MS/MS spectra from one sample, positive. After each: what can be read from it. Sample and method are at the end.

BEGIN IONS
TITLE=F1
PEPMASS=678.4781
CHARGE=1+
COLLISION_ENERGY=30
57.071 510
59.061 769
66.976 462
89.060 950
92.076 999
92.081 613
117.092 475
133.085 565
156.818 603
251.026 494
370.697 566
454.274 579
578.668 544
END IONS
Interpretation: Ion formula probably C35H68NO11+. This spectrum alone may not be enough to confirm it. Much of the strong signal is not assigned to this ion. Retention 11.6 min.

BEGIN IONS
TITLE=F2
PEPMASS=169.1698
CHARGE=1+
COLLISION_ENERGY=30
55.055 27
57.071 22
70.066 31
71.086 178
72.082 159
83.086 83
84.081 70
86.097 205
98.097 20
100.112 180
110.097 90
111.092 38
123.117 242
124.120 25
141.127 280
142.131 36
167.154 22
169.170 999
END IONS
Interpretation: Ion formula probably C10H21N2+. Estimated probability 0.56. Retention 11.6 min.
Fragment ions: 55.055 = C4H7+; 57.071 = C4H9+; 70.066 = C4H8N+ loss of C6H13N; 71.086 = C5H11+ loss of C5H10N2; 72.082 = C4H10N+ loss of C6H11N; 83.086 = C6H11+ loss of C4H10N2; 84.081 = C5H10N+ loss of C5H11N; 86.097 = C5H12N+ loss of C5H9N; 98.097 = C6H12N+ loss of C4H9N; 100.112 = C6H14N+ loss of C4H7N; 110.097 = C7H12N+ loss of C3H9N; 111.092 = C6H11N2+ loss of C4H10; 123.117 = C9H15+ loss of CH6N2; 169.170 = C10H21N2+ precursor

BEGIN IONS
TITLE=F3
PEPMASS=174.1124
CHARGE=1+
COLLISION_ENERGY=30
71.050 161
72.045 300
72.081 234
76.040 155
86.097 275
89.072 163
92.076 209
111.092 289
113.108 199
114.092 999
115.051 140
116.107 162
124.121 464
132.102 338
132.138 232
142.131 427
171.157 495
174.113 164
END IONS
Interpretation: Ion C8H16NO3+, likely [M+H]+ of C8H15NO3; structure open. Estimated probability 0.79. Retention 11.6 min.
Fragment ions: 71.050 = C4H7O+; 72.045 = C3H6NO+; 72.081 = C4H10N+; 76.040 = C2H6NO2+ loss of C6H10O; 86.097 = C5H12N+ loss of C3H4O3; 114.092 = C6H12NO+ loss of C2H4O2; 116.107 = C6H14NO+ loss of C2H2O2; 132.102 = C6H14NO2+ loss of C2H2O; 174.113 = C8H16NO3+ precursor

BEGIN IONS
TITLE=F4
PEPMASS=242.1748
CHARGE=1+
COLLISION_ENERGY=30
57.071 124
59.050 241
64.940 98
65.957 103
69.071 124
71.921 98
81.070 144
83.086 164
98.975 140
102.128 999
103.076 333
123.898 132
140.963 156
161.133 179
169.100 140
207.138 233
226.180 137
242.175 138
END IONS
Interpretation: Ion formula probably C13H24NO3+. Estimated probability 0.84. Retention 11.6 min.
Fragment ions: 57.071 = C4H9+; 59.050 = C3H7O+; 69.071 = C5H9+; 81.070 = C6H9+; 83.086 = C6H11+; 103.076 = C5H11O2+; 161.133 = C12H17+ loss of CH7NO3; 207.138 = C13H19O2+ loss of H2O + NH3; 242.175 = C13H24NO3+ precursor

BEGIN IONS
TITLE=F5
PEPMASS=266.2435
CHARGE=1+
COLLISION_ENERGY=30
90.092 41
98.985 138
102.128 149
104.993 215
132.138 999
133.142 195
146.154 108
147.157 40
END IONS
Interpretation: By mass alone: 132.138 C7H18NO+, 102.128 C6H16N+. Retention 11.6 min.

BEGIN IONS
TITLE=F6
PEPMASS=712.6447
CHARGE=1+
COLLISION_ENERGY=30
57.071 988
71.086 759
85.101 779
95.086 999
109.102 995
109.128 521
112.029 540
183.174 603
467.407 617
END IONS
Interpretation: Ion C43H86NO6+, likely [M+NH4]+ of C43H82O6; structure open. Class: Glycerolipids. Estimated probability 0.88. Retention 11.6 min.
Fragment ions: 57.071 = C4H9+; 71.086 = C5H11+; 85.101 = C6H13+; 95.086 = C7H11+; 109.102 = C8H13+

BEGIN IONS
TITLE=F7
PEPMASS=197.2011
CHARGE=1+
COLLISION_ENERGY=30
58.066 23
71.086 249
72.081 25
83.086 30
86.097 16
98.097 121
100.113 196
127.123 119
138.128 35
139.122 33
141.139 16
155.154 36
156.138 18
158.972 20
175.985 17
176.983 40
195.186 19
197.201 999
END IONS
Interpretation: Ion C12H25N2+, likely [M+H]+ of C12H24N2; structure open. Estimated probability 0.80. Retention 11.6 min.
Fragment ions: 58.066 = C3H8N+; 71.086 = C5H11+; 72.081 = C4H10N+; 83.086 = C6H11+; 86.097 = C5H12N+; 98.097 = C6H12N+ loss of C6H13N; 100.113 = C6H14N+ loss of C6H11N; 127.123 = C7H15N2+ loss of C5H10; 138.128 = C9H16N+ loss of C3H9N; 141.139 = C8H17N2+ loss of C4H8; 155.154 = C9H19N2+ loss of C3H6; 197.201 = C12H25N2+ precursor

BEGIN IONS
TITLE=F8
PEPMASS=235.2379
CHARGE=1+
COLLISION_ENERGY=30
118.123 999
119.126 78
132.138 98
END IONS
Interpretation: Ion formula probably C12H31N2O2+. This spectrum alone may not be enough to confirm it. Estimated probability 0.67. Retention 11.6 min.
Fragment ions: 118.123 = C6H16NO+; 132.138 = C7H18NO+

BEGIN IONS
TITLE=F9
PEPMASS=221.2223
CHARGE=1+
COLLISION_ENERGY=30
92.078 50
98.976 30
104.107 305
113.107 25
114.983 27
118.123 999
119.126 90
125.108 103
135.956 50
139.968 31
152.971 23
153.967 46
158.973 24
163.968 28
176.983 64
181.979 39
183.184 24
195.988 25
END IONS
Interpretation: By mass alone: 118.123 C6H16NO+, 104.107 C5H14NO+. Retention 11.6 min.

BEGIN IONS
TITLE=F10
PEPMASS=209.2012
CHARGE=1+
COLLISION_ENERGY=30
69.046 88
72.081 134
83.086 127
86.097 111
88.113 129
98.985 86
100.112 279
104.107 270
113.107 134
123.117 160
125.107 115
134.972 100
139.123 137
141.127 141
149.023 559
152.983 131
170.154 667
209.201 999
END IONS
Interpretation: Ion formula probably C13H25N2+. This spectrum alone may not be enough to confirm it. Retention 11.6 min.

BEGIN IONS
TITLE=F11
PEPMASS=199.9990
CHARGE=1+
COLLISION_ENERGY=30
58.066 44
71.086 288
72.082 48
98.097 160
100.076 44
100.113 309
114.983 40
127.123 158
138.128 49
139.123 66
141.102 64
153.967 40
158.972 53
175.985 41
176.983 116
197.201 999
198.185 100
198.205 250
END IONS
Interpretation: No confident match or formula. The spectrum may be mixed. Retention 11.6 min.

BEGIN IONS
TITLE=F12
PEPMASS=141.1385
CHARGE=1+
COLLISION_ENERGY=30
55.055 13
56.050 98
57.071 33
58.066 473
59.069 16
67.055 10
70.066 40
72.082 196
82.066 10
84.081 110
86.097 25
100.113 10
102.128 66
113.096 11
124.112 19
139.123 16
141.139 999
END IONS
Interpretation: Ion C8H17N2+, likely [M+H]+ of C8H16N2; structure open. Estimated probability 0.72. Retention 11.7 min.
Fragment ions: 56.050 = C3H6N+ loss of C5H11N; 57.071 = C4H9+ loss of C4H8N2; 58.066 = C3H8N+ loss of C5H9N; 70.066 = C4H8N+ loss of C4H9N; 72.082 = C4H10N+ loss of C4H7N; 84.081 = C5H10N+ loss of C3H7N; 86.097 = C5H12N+ loss of C3H5N; 102.128 = C6H16N+ loss of C2HN; 141.139 = C8H17N2+ precursor

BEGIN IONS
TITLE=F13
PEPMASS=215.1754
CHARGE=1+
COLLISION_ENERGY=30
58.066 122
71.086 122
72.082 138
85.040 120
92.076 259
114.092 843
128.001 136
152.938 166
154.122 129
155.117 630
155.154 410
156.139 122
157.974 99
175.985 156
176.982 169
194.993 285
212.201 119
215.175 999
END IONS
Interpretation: Ion C11H23N2O2+, likely [M+H]+ of C11H22N2O2; structure open. Retention 11.7 min.

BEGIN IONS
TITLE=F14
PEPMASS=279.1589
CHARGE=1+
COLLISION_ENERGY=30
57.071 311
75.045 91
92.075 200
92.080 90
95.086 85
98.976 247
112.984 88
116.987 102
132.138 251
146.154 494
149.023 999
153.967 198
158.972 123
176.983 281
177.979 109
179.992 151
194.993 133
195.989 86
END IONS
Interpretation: Tentatively Dibutyl phthalate, CCCCOC(=O)c1ccccc1C(=O)OCCCC or a related isomer (C16H22O4, [M+H]+). Much of the strong signal is not assigned to this ion. Retention 11.7 min.

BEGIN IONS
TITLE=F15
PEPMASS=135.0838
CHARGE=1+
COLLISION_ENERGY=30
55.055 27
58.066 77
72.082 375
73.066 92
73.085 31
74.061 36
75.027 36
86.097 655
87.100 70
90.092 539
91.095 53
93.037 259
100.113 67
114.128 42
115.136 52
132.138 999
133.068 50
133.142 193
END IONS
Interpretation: Neutral losses: C3H6 to 93.037. By mass alone: 73.066 C4H9O+, 72.082 C4H10N+. Retention 11.7 min.

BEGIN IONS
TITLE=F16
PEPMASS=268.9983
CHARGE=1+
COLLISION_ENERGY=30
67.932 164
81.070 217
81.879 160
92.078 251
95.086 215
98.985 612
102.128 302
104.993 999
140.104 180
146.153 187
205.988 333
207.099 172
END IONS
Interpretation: Reads as salt cluster ion (C6H9O6Na4+). A better scan would help confirm this. Estimated probability 0.95. Retention 11.7 min.

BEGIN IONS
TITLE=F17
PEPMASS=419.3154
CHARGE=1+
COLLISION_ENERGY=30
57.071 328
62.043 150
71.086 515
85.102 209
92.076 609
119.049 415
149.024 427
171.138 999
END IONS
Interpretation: Ion C26H43O4+, likely [M+H]+ of C26H42O4; structure open. Class: Benzene and substituted derivatives. Estimated probability 0.84. Retention 11.7 min.
Candidates for C26H42O4 [M+H]+, with the chance of each: Diisononyl phthalate, CC(C)CCCCCCOC(=O)c1ccccc1C(=O)OCCCCCCC(C)C, p=25%; Octyl decyl phthalate, CCCCCCCCCCOC(=O)c1ccccc1C(=O)OCCCCCCCC, p=14%; Maxacalcitol, C=C1C(=CC=C2CCCC3(C)C2CCC3C(C)OCCC(C)(C)O)CC(O)CC1O, p=11%; Dinonyl phthalate, CCCCCCCCCOC(=O)c1ccccc1C(=O)OCCCCCCCCC, p=7%; Bis(3,5,5-trimethylhexyl) phthalate, CC(CCOC(=O)c1ccccc1C(=O)OCCC(C)CC(C)(C)C)CC(C)(C)C, p=3%; other, p=40%
Fragment ions: 57.071 = C4H9+; 71.086 = C5H11+; 85.102 = C6H13+; 119.049 = C8H7O+; 149.024 = C8H5O3+; 171.138 = C10H19O2+

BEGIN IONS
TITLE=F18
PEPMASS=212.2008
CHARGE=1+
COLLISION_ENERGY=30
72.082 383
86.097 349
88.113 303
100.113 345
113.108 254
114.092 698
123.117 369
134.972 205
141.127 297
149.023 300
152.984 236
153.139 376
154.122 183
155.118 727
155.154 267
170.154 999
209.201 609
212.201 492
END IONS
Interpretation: Ion C13H26NO+, likely [M+H]+ of C13H25NO; structure open. Estimated probability 0.81. Retention 11.7 min.
Fragment ions: 72.082 = C4H10N+; 86.097 = C5H12N+; 88.113 = C5H14N+; 100.113 = C6H14N+; 114.092 = C6H12NO+ loss of C7H14; 123.117 = C9H15+ loss of C4H11NO; 141.127 = C9H17O+ loss of C4H9N; 170.154 = C10H20NO+ loss of C3H6; 212.201 = C13H26NO+ precursor

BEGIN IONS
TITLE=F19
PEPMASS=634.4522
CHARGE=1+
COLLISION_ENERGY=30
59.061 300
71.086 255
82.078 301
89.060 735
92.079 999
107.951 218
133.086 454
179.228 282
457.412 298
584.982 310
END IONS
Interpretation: The ion is C33H64NO10+. A better scan would help confirm this. Much of the strong signal is not assigned to this ion. Retention 11.7 min.

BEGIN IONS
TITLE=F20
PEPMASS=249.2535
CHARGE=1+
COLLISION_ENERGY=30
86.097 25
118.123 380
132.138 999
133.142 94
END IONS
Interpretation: By mass alone: 132.138 C7H18NO+, 118.123 C6H16NO+. Retention 11.7 min.

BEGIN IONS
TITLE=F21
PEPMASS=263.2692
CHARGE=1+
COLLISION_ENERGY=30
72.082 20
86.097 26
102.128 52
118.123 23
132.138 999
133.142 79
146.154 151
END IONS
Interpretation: Ion C14H35N2O2+, likely [2M+H]+ of C7H17NO; structure open. Class: Organonitrogen compounds. Another ion of the same compound would help confirm this. Estimated probability 0.74. Retention 11.8 min.
Fragment ions: 102.128 = C6H16N+; 132.138 = C7H18NO+; 146.154 = C8H20NO+

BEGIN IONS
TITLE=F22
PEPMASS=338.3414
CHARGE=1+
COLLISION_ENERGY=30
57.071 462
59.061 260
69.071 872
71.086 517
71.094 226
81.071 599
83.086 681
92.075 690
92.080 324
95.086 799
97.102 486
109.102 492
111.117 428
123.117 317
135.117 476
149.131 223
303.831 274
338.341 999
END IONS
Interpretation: By mass alone: 123.117 C9H15+, 111.117 C8H15+, 109.102 C8H13+, 97.102 C7H13+, 95.086 C7H11+, 83.086 C6H11+, 81.071 C6H9+, 71.086 C5H11+, 69.071 C5H9+. Retention 11.8 min.

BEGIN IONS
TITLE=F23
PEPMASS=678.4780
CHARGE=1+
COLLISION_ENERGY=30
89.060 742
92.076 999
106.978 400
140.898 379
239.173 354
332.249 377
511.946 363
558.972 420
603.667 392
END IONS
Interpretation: Ion formula probably C35H68NO11+. A better scan would help confirm this. Much of the strong signal is not assigned to this ion. Retention 11.8 min.

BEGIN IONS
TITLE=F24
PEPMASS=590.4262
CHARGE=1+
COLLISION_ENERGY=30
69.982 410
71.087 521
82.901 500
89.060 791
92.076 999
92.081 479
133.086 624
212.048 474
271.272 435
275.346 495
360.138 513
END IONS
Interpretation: Ion formula probably C31H60NO9+. Much of the strong signal is not assigned to this ion. Retention 11.8 min.

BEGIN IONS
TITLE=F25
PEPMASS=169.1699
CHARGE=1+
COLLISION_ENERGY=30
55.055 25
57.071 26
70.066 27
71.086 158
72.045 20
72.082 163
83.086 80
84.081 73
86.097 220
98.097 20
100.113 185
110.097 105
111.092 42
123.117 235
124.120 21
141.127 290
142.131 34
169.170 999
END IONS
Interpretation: Ion formula probably C10H21N2+. Estimated probability 0.56. Retention 11.8 min.
Fragment ions: 55.055 = C4H7+; 57.071 = C4H9+; 70.066 = C4H8N+ loss of C6H13N; 71.086 = C5H11+ loss of C5H10N2; 72.082 = C4H10N+ loss of C6H11N; 83.086 = C6H11+ loss of C4H10N2; 84.081 = C5H10N+ loss of C5H11N; 86.097 = C5H12N+ loss of C5H9N; 98.097 = C6H12N+ loss of C4H9N; 100.113 = C6H14N+ loss of C4H7N; 110.097 = C7H12N+ loss of C3H9N; 111.092 = C6H11N2+ loss of C4H10; 123.117 = C9H15+ loss of CH6N2; 169.170 = C10H21N2+ precursor

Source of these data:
Source: Homo sapiens
Instrument: Thermo Q Exactive Orbitrap
Strain: mobilized peripheral blood CD34+ cells
Material: cultured cells
This injection: group: mPB-CD34+; chromatography: Reversed phase; ACQUITY UPLC HSS T3 (150 x 2.1mm,1.8um)
Dataset: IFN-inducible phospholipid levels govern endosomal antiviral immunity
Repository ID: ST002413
